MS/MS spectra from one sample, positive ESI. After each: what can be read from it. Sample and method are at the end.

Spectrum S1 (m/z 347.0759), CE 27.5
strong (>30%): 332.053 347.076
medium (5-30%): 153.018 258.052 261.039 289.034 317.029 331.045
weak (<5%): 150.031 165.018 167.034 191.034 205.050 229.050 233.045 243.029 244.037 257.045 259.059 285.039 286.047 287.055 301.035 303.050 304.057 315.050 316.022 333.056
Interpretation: Tentatively Myricetin 3,4'-dimethyl ether, COc1c(O)cc(-c2oc3cc(O)cc(O)c3c(=O)c2OC)cc1O or a related isomer (C17H14O8, [M+H]+).
Annotated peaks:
  347.076 precursor
  332.053 C16H12O8+•
  331.045 C16H11O8+ (CH4 lost)
  317.029 C15H9O8+ (C2H6 lost)
  315.050 C16H11O7+ (CH4O lost)
  303.050 C15H11O7+ (C2H4O lost)
  301.035 C15H9O7+ (C2H6O lost)
  289.034 C14H9O7+ (C3H6O lost)
  287.055 C15H11O6+ (C2H4O2 lost)
  261.039 C13H9O6+ (C4H6O2 lost)
  233.045 C12H9O5+
  153.018 C7H5O4+

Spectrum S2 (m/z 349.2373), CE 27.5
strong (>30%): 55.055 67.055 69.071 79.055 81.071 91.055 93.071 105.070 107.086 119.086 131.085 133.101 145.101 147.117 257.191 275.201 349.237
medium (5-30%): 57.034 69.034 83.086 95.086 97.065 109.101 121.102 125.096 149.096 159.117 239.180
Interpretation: A weak lead: MG 18:4;O, C21H34O5, [M+H-H2O]+.
Annotated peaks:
  349.237 precursor
  275.201 C18H27O2+ (C3H6O2 lost)
  257.191 C18H25O+ (C3H8O3 lost)
  239.180 C18H23+
  159.117 C12H15+
  149.096 C10H13O+
  147.117 C11H15+
  145.101 C11H13+
  133.101 C10H13+
  131.085 C10H11+
  125.096 C8H13O+
  121.102 C9H13+
  119.086 C9H11+
  109.101 C8H13+
  107.086 C8H11+
  105.070 C8H9+
  97.065 C6H9O+
  95.086 C7H11+
  93.071 C7H9+
  91.055 C7H7+
  83.086 C6H11+
  81.071 C6H9+
  79.055 C6H7+
  69.071 C5H9+
  69.034 C4H5O+
  67.055 C5H7+
  57.034 C3H5O+
  55.055 C4H7+

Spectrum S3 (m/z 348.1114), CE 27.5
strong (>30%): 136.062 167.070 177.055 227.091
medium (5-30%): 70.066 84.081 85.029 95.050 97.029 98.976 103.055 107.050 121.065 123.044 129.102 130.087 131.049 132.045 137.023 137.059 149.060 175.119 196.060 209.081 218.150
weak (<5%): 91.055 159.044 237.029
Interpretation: Ion C14H22NO7S+, likely [M+H]+ of C14H21NO7S; structure open.
Possible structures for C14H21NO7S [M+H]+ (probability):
  COc1cc(C(SCC(N)C(=O)O)C(O)CO)cc(OC)c1O (in silico) 0.11
  something else 0.89
Annotated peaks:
  227.091 C11H15O5+
  209.081 C11H13O4+
  196.060 C9H10NO4+
  177.055 C10H9O3+
  167.070 C9H11O3+
  159.044 C10H7O2+
  149.060 C9H9O2+
  137.059 C8H9O2+
  137.023 C7H5O3+
  132.045 C8H6NO+
  131.049 C9H7O+
  130.087 C6H12NO2+
  123.044 C7H7O2+
  121.065 C8H9O+
  107.050 C7H7O+
  103.055 C8H7+
  98.976 H3O4S+
  97.029 C5H5O2+
  95.050 C6H7O+
  91.055 C7H7+
  85.029 C4H5O2+
  84.081 C5H10N+
  70.066 C4H8N+

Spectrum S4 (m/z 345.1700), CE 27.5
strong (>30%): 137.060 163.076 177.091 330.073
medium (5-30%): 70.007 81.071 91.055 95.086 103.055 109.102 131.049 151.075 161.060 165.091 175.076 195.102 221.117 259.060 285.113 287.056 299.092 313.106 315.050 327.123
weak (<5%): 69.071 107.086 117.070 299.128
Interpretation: Ion C20H25O5+, likely [M+H]+ of C20H24O5; structure open.
Annotated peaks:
  299.128 C18H19O4+ (C2H6O lost)
  285.113 C17H17O4+ (C3H8O lost)
  259.060 C14H11O5+ (C6H14 lost)
  221.117 C13H17O3+
  195.102 C11H15O3+
  177.091 C11H13O2+
  175.076 C11H11O2+
  165.091 C10H13O2+
  163.076 C10H11O2+
  161.060 C10H9O2+
  151.075 C9H11O2+
  137.060 C8H9O2+
  131.049 C9H7O+
  117.070 C9H9+
  109.102 C8H13+
  107.086 C8H11+
  103.055 C8H7+
  95.086 C7H11+
  91.055 C7H7+
  81.071 C6H9+
  69.071 C5H9+

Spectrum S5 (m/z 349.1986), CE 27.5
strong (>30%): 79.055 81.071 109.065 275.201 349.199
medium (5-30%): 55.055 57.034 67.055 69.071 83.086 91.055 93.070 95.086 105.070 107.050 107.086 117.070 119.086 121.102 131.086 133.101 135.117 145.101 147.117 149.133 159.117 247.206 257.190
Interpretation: Best ion formula, uncertain: C18H30NaO5+.
Annotated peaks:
  349.199 precursor
  275.201 C18H27O2+ (H3NaO3 lost)
  257.190 C18H25O+ (H5NaO4 lost)
  247.206 C17H27O+
  159.117 C12H15+
  149.133 C11H17+
  147.117 C11H15+
  145.101 C11H13+
  135.117 C10H15+
  133.101 C10H13+
  131.086 C10H11+
  121.102 C9H13+
  119.086 C9H11+
  117.070 C9H9+
  109.065 C7H9O+
  107.086 C8H11+
  107.050 C7H7O+
  105.070 C8H9+
  95.086 C7H11+
  93.070 C7H9+
  91.055 C7H7+
  83.086 C6H11+
  81.071 C6H9+
  79.055 C6H7+
  69.071 C5H9+
  67.055 C5H7+
  57.034 C3H5O+
  55.055 C4H7+

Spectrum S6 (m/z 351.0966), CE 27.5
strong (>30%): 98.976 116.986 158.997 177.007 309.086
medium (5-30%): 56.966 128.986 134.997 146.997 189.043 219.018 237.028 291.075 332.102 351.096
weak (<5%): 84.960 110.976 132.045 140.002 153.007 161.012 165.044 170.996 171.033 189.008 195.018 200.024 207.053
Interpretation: Probably not a sample metabolite as such: calcium adduct ion, CaC12H23O9+.

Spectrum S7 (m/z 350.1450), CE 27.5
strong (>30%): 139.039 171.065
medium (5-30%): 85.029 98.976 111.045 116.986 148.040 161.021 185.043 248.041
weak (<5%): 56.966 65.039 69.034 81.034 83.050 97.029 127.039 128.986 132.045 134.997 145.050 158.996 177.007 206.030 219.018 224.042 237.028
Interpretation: Tentatively COc1ccc(O)c(OC2OC(CO)C(O)C(O)C2O)c1OC or a related isomer (C14H20O9, [M+NH4]+).
Possible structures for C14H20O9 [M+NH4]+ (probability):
  Koaburaside, COc1cc(OC2OC(CO)C(O)C(O)C2O)cc(OC)c1O 0.23
  Leonuriside A, COc1cc(O)cc(OC)c1OC1OC(CO)C(O)C(O)C1O 0.10
  COc1ccc(O)c(OC2OC(CO)C(O)C(O)C2O)c1OC 0.05
  something else 0.62
Annotated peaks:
  248.041 C8H10NO8+
  171.065 C8H11O4+
  139.039 C7H7O3+
  111.045 C6H7O2+
  97.029 C5H5O2+
  85.029 C4H5O2+
  65.039 C5H5+

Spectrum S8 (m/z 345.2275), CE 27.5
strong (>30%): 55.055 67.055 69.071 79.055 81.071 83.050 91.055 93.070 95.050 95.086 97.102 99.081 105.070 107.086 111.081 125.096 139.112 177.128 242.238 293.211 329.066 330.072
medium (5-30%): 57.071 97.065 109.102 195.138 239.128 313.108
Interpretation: Ion C18H33O6+, likely [M+H]+ of C18H32O6; structure open.
Annotated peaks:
  195.138 C12H19O2+
  177.128 C12H17O+
  139.112 C9H15O+
  125.096 C8H13O+
  111.081 C7H11O+
  109.102 C8H13+
  107.086 C8H11+
  105.070 C8H9+
  99.081 C6H11O+
  97.102 C7H13+
  97.065 C6H9O+
  95.086 C7H11+
  95.050 C6H7O+
  93.070 C7H9+
  91.055 C7H7+
  83.050 C5H7O+
  81.071 C6H9+
  79.055 C6H7+
  69.071 C5H9+
  67.055 C5H7+
  57.071 C4H9+
  55.055 C4H7+

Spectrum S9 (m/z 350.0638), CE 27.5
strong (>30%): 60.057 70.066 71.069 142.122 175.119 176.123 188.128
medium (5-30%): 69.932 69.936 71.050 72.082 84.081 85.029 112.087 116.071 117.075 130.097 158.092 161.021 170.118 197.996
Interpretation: Fragments with one fitting formula: 170.118 C9H16NO2+, 158.092 C6H12N3O2+, 130.097 C5H12N3O+, 116.071 C5H10NO2+, 112.087 C5H10N3+, 85.029 C4H5O2+, 84.081 C5H10N+, 71.050 C4H7O+. Commonly read as 84.081 (lysine or pipecolate immonium), though other structures fit. No confident formula. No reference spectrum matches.

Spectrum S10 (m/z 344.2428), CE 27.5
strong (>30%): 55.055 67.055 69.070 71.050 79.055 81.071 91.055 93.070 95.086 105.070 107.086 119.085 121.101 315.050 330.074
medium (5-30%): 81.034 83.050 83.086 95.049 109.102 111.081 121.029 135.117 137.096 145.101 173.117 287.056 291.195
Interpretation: Ion C18H34NO5+, likely [M+NH4]+ of C18H30O5; structure open.
Annotated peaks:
  173.117 C9H17O3+
  145.101 C11H13+
  137.096 C9H13O+
  135.117 C10H15+
  121.101 C9H13+
  121.029 C7H5O2+
  119.085 C9H11+
  111.081 C7H11O+
  109.102 C8H13+
  107.086 C8H11+
  105.070 C8H9+
  95.086 C7H11+
  95.049 C6H7O+
  93.070 C7H9+
  91.055 C7H7+
  83.086 C6H11+
  83.050 C5H7O+
  81.071 C6H9+
  81.034 C5H5O+
  79.055 C6H7+
  71.050 C4H7O+
  69.070 C5H9+
  67.055 C5H7+
  55.055 C4H7+

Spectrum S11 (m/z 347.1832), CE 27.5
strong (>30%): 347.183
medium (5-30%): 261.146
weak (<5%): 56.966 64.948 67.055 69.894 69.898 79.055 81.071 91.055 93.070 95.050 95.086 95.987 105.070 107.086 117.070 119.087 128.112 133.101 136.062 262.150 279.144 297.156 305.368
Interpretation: Best ion formula, uncertain: C18H28NaO5+.
Annotated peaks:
  347.183 precursor
  261.146 C14H22NaO3+ (C4H6O2 lost)
  133.101 C10H13+
  119.087 C9H11+
  105.070 C8H9+
  95.086 C7H11+
  95.050 C6H7O+
  93.070 C7H9+
  91.055 C7H7+
  81.071 C6H9+
  79.055 C6H7+
  67.055 C5H7+

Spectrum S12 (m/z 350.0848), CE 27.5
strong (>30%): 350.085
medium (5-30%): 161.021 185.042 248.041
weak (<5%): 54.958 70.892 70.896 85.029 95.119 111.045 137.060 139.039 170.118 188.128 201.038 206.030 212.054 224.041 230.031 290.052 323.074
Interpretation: Candidate ion formulas, none certain: C14H17NNaO8+ (score 0.42, explains 81%). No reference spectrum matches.

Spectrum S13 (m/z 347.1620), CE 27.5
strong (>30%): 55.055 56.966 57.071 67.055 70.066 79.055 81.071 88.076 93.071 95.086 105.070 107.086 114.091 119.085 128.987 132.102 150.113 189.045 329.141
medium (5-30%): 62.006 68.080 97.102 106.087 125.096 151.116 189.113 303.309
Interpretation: Fragments with one fitting formula: 150.113 C6H16NO3+, 132.102 C6H14NO2+, 125.096 C8H13O+, 114.091 C6H12NO+, 107.086 C8H11+, 106.087 C4H12NO2+, 105.070 C8H9+, 97.102 C7H13+, 95.086 C7H11+, 93.071 C7H9+, 88.076 C4H10NO+, 81.071 C6H9+, 79.055 C6H7+. No confident formula. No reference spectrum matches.

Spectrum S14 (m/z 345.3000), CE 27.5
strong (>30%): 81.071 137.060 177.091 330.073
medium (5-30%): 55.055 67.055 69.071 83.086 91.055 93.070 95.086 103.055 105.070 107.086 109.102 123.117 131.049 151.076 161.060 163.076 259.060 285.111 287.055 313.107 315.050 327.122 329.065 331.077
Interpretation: Best ion formula, uncertain: C20H41O4+.

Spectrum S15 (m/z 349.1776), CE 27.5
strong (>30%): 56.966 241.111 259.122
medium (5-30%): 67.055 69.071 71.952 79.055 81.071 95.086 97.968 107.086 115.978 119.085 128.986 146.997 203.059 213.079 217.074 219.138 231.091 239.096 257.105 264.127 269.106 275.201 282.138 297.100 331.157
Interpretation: Fragments with one fitting formula: 119.085 C9H11+, 107.086 C8H11+, 95.086 C7H11+, 81.071 C6H9+, 79.055 C6H7+, 67.055 C5H7+. No confident formula. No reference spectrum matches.

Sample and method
Organism listed for the study: Macadamia ternifolia
Instrument: Q Exactive
Study: Reference metabolome of Macadamia ternifolia, several tissues, redundant spectra removed
